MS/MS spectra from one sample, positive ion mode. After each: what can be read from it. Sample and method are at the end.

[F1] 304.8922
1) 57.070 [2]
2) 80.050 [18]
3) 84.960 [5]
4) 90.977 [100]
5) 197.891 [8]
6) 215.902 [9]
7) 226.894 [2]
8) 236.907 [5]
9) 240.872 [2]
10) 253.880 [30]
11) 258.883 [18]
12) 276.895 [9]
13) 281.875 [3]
Likely inorganic or metal-containing ion. Confidence 0.80. RT 358 s.

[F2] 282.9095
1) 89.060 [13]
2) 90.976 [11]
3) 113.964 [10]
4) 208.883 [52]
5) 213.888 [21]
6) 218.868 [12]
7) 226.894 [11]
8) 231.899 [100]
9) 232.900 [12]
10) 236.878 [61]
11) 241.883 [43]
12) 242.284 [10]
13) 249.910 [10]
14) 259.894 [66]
Likely inorganic or metal-containing ion. Confidence 0.80. RT 358 s.

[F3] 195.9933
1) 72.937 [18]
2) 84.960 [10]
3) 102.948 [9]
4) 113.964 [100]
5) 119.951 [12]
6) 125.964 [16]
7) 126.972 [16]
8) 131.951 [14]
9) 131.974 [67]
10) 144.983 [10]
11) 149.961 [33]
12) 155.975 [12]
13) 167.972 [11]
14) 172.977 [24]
Likely inorganic or metal-containing ion. Confidence 0.80. RT 358 s.

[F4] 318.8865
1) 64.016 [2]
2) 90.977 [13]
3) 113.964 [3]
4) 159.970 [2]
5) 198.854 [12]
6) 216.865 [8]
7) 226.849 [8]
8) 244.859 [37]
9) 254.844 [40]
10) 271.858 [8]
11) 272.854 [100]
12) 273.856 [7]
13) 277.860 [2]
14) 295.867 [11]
Likely inorganic or metal-containing ion. Confidence 0.80. RT 358 s.

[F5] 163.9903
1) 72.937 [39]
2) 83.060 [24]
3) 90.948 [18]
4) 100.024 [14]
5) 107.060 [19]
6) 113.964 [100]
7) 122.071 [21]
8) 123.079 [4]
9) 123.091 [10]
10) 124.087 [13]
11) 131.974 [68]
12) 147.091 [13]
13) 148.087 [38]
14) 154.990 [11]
Likely inorganic or metal-containing ion. Confidence 0.80. RT 361 s.

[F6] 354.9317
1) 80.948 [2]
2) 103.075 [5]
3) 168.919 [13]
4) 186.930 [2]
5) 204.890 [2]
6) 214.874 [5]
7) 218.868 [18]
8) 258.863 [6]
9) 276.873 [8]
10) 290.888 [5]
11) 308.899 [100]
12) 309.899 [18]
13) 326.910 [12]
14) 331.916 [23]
Likely inorganic or metal-containing ion. Confidence 0.80. RT 361 s.

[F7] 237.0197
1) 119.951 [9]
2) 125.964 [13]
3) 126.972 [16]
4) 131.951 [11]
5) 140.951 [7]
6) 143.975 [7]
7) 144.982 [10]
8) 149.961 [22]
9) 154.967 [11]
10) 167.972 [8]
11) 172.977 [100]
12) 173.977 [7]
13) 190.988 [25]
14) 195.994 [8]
Likely inorganic or metal-containing ion. Confidence 0.80. RT 362 s.

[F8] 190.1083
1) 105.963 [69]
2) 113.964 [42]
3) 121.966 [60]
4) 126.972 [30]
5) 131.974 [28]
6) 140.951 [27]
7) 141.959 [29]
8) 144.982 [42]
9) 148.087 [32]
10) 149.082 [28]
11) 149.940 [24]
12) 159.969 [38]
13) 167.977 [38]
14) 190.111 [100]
Formula: undetermined. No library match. RT 362 s.

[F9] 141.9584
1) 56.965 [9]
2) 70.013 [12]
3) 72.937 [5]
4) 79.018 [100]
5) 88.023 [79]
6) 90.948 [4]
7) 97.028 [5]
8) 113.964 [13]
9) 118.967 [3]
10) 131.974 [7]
Mass differences fit CO to 113.964. Formula: undetermined. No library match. RT 362 s.

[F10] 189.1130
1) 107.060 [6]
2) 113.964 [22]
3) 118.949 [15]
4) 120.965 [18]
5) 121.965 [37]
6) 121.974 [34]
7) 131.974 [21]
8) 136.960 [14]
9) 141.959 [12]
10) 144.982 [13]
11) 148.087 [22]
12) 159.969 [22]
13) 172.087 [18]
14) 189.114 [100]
Tentative composition C10H13N4+. The call may need more than this one scan. Much of the strong signal is not assigned to this ion. RT 363 s.

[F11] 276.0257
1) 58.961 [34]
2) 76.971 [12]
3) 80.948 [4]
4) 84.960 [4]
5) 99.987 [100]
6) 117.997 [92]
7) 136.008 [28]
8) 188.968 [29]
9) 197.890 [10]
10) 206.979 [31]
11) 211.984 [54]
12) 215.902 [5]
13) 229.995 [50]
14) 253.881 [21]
Likely inorganic or metal-containing ion. Confidence 0.80. RT 366 s.

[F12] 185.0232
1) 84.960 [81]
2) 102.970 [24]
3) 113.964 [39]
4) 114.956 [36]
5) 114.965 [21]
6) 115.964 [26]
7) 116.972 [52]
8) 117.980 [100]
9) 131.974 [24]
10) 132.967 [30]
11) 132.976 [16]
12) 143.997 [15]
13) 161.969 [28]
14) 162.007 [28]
Likely inorganic or metal-containing ion. Confidence 0.80. RT 367 s.

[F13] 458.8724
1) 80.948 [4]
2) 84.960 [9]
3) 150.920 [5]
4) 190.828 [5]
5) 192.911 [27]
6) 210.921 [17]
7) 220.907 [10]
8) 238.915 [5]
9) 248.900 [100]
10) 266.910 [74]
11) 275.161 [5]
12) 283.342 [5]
Likely inorganic or metal-containing ion. Confidence 0.80. RT 367 s.

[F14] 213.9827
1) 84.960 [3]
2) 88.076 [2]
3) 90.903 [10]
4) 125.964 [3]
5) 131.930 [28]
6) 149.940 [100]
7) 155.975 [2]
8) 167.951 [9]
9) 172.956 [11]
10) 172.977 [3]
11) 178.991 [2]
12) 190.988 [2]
Likely inorganic or metal-containing ion. Confidence 0.80. RT 369 s.

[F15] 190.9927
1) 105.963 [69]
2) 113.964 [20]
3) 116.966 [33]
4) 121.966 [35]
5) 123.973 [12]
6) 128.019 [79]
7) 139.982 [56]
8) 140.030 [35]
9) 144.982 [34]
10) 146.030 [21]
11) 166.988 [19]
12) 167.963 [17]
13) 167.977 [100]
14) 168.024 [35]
Likely inorganic or metal-containing ion. Confidence 0.80. RT 369 s.

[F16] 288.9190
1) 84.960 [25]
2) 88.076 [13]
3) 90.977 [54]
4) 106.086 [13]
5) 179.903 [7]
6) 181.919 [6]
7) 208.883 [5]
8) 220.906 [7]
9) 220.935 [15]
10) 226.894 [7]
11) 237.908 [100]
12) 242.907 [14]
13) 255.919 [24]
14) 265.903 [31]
Formula: undetermined. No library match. RT 372 s.

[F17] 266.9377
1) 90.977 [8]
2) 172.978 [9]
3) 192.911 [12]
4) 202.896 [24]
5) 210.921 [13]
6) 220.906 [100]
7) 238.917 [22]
Likely inorganic or metal-containing ion. Confidence 0.80. RT 373 s.

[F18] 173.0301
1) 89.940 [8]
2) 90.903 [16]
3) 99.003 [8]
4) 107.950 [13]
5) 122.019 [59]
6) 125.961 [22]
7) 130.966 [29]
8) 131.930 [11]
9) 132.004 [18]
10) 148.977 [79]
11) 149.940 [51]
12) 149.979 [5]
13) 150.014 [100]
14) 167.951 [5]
Likely inorganic or metal-containing ion. Confidence 0.80. RT 374 s.

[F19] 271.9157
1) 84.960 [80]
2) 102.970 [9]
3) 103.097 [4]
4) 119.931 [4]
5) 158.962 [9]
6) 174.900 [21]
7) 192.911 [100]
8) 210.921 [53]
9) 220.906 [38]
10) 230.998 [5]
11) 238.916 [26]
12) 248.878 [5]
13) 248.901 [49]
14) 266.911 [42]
Likely inorganic or metal-containing ion. Confidence 0.80. RT 375 s.

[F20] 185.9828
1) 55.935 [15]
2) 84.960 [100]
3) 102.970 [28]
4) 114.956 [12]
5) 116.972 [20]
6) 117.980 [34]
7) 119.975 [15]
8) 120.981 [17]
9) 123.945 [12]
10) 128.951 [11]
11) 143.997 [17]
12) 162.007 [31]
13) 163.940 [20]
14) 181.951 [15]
Likely inorganic or metal-containing ion. Confidence 0.80. RT 376 s.

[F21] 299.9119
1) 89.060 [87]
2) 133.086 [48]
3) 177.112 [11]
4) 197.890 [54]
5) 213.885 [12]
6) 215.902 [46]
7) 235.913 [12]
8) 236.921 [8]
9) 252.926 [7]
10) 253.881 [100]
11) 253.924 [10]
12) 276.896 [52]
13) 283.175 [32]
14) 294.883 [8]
Likely inorganic or metal-containing ion. Confidence 0.80. RT 377 s.

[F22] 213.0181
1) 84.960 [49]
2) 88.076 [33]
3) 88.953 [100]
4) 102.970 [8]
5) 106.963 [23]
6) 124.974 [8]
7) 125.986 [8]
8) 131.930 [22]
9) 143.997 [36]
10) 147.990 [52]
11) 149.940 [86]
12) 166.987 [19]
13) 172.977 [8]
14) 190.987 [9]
Likely inorganic or metal-containing ion. Confidence 0.80. RT 378 s.

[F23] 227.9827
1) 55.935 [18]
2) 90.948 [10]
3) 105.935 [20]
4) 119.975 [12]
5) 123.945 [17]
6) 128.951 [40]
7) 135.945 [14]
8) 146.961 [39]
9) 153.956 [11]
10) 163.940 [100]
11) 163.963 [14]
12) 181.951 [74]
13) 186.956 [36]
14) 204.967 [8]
Likely inorganic or metal-containing ion. Confidence 0.80. RT 378 s.

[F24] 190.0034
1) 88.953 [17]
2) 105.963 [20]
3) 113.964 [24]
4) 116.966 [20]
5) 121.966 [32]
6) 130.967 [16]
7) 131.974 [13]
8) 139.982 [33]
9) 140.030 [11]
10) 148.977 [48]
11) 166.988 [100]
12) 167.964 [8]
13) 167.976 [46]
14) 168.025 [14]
Likely inorganic or metal-containing ion. Confidence 0.80. RT 378 s.

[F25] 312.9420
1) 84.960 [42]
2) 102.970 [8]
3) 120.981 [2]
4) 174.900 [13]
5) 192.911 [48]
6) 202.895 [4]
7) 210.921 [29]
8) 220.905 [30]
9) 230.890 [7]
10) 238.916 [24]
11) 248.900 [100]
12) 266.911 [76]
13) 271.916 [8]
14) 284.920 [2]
Likely inorganic or metal-containing ion. Confidence 0.80. RT 380 s.

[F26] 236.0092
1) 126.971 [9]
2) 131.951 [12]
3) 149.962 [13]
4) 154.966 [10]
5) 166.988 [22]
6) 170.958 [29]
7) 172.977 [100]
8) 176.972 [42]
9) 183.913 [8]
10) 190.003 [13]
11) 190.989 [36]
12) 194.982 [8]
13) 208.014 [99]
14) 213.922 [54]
Likely inorganic or metal-containing ion. Confidence 0.80. RT 381 s.

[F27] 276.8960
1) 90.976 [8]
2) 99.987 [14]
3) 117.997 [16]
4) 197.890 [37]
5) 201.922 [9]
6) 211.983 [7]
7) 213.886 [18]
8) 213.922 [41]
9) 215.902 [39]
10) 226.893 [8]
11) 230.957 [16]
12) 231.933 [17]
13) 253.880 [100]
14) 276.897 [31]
Likely inorganic or metal-containing ion. Confidence 0.80. RT 383 s.

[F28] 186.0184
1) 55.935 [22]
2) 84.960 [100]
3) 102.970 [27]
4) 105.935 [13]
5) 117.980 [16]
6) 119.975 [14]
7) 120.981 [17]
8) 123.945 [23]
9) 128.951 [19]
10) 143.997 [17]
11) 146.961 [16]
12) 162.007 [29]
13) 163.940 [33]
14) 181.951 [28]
Probably not a sample metabolite as such: calcium adduct ion, CaC4H8N3O3+. Confidence 0.61. RT 385 s.

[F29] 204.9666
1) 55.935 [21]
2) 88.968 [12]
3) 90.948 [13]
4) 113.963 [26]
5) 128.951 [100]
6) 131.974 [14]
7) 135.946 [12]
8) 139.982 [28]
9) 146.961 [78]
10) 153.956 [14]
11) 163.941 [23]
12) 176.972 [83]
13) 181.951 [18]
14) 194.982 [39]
Likely inorganic or metal-containing ion. Confidence 0.80. RT 387 s.

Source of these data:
MS platform: Q Exactive
Study design: NIST SRM 1950 human serum was extracted and serially diluted to benchmark feature-based molecular networking. Dilution factors were run in triplicate with control samples, blanks, QCs and washes.
Run type: blank
Method: C18 Polar column, Q Exactive, LC-MS/MS
Project: NIST 1950 Serum SRM serial dilution analyzed with Feature Based Molecular Networking
